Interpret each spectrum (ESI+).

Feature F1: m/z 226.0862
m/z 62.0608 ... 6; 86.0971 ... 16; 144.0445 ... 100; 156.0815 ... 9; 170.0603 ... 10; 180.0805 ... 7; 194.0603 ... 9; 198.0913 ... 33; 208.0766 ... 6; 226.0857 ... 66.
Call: Losses from the precursor: CO to 198.0913. Small ions: 156.0815 C11H10N+, 144.0445 C9H6NO+, 86.0971 C5H12N+, 62.0608 C2H8NO+. Possible markers: 86.0971 (leucine or isoleucine immonium). No confident formula. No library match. Eluted at 560 s.

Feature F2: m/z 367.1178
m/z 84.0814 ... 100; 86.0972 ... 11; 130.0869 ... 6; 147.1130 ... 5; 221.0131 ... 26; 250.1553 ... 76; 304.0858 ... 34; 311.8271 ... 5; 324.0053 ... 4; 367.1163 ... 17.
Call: Small ions: 130.0869 C6H12NO2+, 86.0972 C5H12N+, 84.0814 C5H10N+. Possible markers: 84.0814 (lysine or pipecolate immonium). No confident formula. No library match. Eluted at 561 s.

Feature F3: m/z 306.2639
m/z 57.0707 ... 2 C4H9+; 58.0659 ... 5 C3H8N+; 62.0606 ... 1 C2H8NO+; 75.0447 ... 3 C3H7O2+; 86.0970 ... 3 C5H12N+; 90.8855 ... 1; 102.0919 ... 3 C5H12NO+; 176.1647 ... 10 C9H22NO2+; 262.1779 ... 2; 306.2642 ... 100 precursor.
Call: Best ion formula, uncertain: C16H36NO4+. (p = 0.86). Eluted at 562 s.

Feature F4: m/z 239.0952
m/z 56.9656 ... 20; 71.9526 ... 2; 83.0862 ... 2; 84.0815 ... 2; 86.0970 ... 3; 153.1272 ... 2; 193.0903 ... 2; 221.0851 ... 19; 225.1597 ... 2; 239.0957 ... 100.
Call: Losses from the precursor: H2O to 221.0851. Small ions: 86.0970 C5H12N+, 84.0815 C5H10N+, 83.0862 C6H11+. Possible markers: 86.0970 (leucine or isoleucine immonium). No confident formula. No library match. Eluted at 563 s.

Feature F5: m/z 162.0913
m/z 56.0502 ... 3 C3H6N+; 91.0546 ... 1 C7H7+ (C3H5NO lost); 105.0336 ... 2 C7H5O+ (C3H7N lost); 117.0703 ... 2 C9H9+ (CH3NO lost); 120.0892 ... 2; 133.0523 ... 11 C8H7NO+•; 134.0602 ... 7 C8H8NO+ (C2H4 lost); 134.0961 ... 2 C9H12N+ (CO lost); 144.0807 ... 12 C10H10N+ (H2O lost); 162.0913 ... 100 precursor.
Call: C10H12NO+; most likely C10H11NO as [M+H]+. No structure assigned. (p = 0.88). Eluted at 563 s.

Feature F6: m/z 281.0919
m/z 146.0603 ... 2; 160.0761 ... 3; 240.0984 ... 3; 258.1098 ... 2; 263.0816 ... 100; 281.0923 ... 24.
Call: Best ion formula, uncertain: C16H13N2O3+. Eluted at 565 s.

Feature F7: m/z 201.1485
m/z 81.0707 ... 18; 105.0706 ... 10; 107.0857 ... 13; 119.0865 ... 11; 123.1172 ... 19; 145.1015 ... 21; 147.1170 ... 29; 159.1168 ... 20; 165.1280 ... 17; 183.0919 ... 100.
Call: Ion formula C11H21O3+; adduct and structure open. Eluted at 566 s.

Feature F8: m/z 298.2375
m/z 62.0608 ... 100 C2H8NO+; 81.0705 ... 10 C6H9+; 95.0861 ... 8 C7H11+; 109.1014 ... 7 C8H13+; 121.1017 ... 6 C9H13+; 147.1169 ... 6 C11H15+; 201.1638 ... 7 C15H21+ (C2H11NO3 lost); 280.2271 ... 57; 281.2119 ... 7 C17H29O3+ (NH3 lost); 298.2375 ... 19 precursor.
Call: A weak lead: NAE 15:2;O, C17H31NO3, [M+H]+. (p = 0.69). Eluted at 566 s.

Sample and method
Source: Caenorhabditis elegans
MS platform: Q Exactive HF
Preparation in this study: Methanol extraction of lyophilized worm pellets or spent medium; Vanquish UHPLC, Hypersil GOLD C18, water-acetonitrile with 0.1% formic acid; Q Exactive HF, positive mode, MS2 acquisition.
Material: spent medium (exo-metabolome)
Method: MS2 acquisition: top5
Genotype: glo-1 null mutant
Title: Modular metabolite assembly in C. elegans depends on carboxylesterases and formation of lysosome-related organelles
